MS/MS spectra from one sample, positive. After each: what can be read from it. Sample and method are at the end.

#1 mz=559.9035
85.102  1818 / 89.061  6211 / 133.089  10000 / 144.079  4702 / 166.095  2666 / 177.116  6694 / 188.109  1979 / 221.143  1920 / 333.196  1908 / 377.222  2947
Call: By mass alone: 89.061 C4H9O2+, 85.102 C6H13+. Often a marker: 89.061 (polyethylene glycol unit); isomers are possible. Eluted at 515 s.

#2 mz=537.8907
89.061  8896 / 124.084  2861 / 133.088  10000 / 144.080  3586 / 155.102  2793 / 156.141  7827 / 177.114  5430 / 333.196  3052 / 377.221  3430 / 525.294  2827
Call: By mass alone: 89.061 C4H9O2+. Often a marker: 89.061 (polyethylene glycol unit); isomers are possible. Eluted at 517 s.

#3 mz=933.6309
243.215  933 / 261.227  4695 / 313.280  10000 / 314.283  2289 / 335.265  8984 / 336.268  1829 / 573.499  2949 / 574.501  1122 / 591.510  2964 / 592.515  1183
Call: Best ion formula, uncertain: C52H90N2O10P+. Eluted at 533 s.

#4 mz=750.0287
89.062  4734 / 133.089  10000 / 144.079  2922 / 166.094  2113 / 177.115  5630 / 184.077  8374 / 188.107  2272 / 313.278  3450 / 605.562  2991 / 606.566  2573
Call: By mass alone: 89.062 C4H9O2+. Often a marker: 89.062 (polyethylene glycol unit); isomers are possible. Eluted at 541 s.

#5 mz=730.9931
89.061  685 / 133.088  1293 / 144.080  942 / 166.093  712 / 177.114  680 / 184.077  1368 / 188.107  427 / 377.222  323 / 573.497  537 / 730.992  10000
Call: By mass alone: 89.061 C4H9O2+. Often a marker: 89.061 (polyethylene glycol unit); isomers are possible. Eluted at 543 s.

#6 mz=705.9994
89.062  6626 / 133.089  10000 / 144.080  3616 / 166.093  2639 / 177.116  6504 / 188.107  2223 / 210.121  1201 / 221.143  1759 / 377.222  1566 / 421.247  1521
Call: By mass alone: 89.062 C4H9O2+. Often a marker: 89.062 (polyethylene glycol unit); isomers are possible. Eluted at 544 s.

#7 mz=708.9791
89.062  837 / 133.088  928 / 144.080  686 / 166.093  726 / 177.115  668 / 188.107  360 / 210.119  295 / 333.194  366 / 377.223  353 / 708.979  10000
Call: By mass alone: 89.062 C4H9O2+. Often a marker: 89.062 (polyethylene glycol unit); isomers are possible. Eluted at 545 s.

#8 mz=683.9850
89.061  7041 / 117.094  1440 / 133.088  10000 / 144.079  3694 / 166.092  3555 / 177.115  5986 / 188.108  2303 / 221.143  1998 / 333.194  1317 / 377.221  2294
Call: By mass alone: 89.061 C4H9O2+. Often a marker: 89.061 (polyethylene glycol unit); isomers are possible. Eluted at 546 s.

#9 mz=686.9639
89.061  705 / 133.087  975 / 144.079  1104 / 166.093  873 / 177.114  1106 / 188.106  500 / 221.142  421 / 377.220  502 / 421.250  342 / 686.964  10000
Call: By mass alone: 89.061 C4H9O2+. Often a marker: 89.061 (polyethylene glycol unit); isomers are possible. Eluted at 546 s.

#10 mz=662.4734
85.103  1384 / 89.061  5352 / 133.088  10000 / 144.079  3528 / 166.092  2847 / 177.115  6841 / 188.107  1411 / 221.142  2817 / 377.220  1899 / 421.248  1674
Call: By mass alone: 89.061 C4H9O2+. Often a marker: 89.061 (polyethylene glycol unit); isomers are possible. Eluted at 547 s.

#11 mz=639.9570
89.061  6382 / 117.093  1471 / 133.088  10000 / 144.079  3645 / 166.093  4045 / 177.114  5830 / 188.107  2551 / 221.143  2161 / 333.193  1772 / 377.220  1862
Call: By mass alone: 89.061 C4H9O2+. Often a marker: 89.061 (polyethylene glycol unit); isomers are possible. Eluted at 547 s.

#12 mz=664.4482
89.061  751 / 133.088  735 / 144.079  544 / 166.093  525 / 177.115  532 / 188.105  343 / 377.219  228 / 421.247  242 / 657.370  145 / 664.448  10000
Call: By mass alone: 89.061 C4H9O2+. Often a marker: 89.061 (polyethylene glycol unit); isomers are possible. Eluted at 548 s.

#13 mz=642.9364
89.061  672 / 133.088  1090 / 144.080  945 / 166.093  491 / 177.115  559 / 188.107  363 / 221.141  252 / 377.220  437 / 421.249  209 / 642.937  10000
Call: By mass alone: 89.061 C4H9O2+. Often a marker: 89.061 (polyethylene glycol unit); isomers are possible. Eluted at 548 s.

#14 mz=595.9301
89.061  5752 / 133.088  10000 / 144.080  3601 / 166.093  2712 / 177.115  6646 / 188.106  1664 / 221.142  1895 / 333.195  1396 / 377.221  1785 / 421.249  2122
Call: By mass alone: 89.061 C4H9O2+. Often a marker: 89.061 (polyethylene glycol unit); isomers are possible. Eluted at 551 s.

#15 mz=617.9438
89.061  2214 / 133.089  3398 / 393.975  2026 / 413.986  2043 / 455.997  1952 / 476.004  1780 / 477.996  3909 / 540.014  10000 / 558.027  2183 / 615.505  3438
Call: By mass alone: 89.061 C4H9O2+. Often a marker: 89.061 (polyethylene glycol unit); isomers are possible. Eluted at 551 s.

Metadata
Source given for the study: food metagenome
Mass spectrometer: maXis
Preparation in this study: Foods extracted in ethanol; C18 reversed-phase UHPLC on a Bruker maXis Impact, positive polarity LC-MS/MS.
Dose: 1x dilution
Material: food
Extract: ethanol
Method: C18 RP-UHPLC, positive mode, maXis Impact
Dataset: FOOD Project - Plate 1
Repository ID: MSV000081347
